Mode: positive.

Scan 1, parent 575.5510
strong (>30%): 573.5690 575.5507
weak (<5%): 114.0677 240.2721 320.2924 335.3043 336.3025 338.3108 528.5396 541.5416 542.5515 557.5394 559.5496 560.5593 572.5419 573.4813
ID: Reads as inorganic or metal-containing ion. Retention time: 765 s.

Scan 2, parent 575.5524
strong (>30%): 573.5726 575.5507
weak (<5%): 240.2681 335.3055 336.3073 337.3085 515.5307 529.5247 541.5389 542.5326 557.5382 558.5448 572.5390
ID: Reads as inorganic or metal-containing ion. Retention time: 767 s.

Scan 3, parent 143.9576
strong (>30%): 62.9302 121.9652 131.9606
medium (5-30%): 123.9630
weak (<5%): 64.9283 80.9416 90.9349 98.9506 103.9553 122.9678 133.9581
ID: Reads as inorganic or metal-containing ion. Retention time: 769 s.

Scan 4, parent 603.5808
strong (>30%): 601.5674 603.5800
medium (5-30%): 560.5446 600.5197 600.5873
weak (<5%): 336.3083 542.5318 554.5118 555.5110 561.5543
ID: Reads as inorganic or metal-containing ion. Retention time: 771 s.

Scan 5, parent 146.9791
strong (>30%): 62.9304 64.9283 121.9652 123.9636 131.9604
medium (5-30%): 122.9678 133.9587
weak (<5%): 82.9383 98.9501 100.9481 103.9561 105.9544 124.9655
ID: Reads as inorganic or metal-containing ion. Retention time: 776 s.

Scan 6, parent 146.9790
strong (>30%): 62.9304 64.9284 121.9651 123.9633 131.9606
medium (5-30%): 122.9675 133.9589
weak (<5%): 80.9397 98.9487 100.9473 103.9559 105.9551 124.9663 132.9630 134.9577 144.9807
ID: Reads as inorganic or metal-containing ion. Retention time: 778 s.

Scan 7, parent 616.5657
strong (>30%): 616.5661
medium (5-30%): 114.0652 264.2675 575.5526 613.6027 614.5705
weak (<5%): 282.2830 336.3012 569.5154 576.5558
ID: Best ion formula, uncertain: C40H74NO3+. Retention time: 782 s.

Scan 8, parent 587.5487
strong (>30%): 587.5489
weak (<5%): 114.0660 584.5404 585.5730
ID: Reads as inorganic or metal-containing ion. Retention time: 785 s.

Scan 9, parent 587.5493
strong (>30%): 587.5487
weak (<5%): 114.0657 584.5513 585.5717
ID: Reads as inorganic or metal-containing ion. Retention time: 786 s.

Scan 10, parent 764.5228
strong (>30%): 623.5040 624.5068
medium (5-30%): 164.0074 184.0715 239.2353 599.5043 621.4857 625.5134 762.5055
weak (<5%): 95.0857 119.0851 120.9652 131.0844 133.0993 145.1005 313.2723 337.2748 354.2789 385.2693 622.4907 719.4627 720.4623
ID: Ion formula C43H75NO8P+; adduct and structure open. Retention time: 789 s.

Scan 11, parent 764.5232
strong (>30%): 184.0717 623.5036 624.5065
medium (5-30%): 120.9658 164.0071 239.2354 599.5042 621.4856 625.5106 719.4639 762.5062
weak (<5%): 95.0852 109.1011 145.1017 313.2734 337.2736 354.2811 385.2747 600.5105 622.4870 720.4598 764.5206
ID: Ion formula C43H75NO8P+; adduct and structure open. Retention time: 790 s.

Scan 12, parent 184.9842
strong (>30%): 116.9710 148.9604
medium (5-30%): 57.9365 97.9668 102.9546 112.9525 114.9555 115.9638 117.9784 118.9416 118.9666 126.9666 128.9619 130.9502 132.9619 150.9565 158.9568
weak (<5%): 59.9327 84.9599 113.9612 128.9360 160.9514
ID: Reads as inorganic or metal-containing ion. Retention time: 795 s.

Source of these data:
Source given for the study: food metagenome
Mass spectrometer: maXis
Sample: method: C18 reverse phase, positive ESI, maXis Impact HD; material: food; extract: ethanol-water
Data set: GFOP - Food - Plate1-26;28
Keywords: Food, Global FoodOmics, GFOP, Beverage
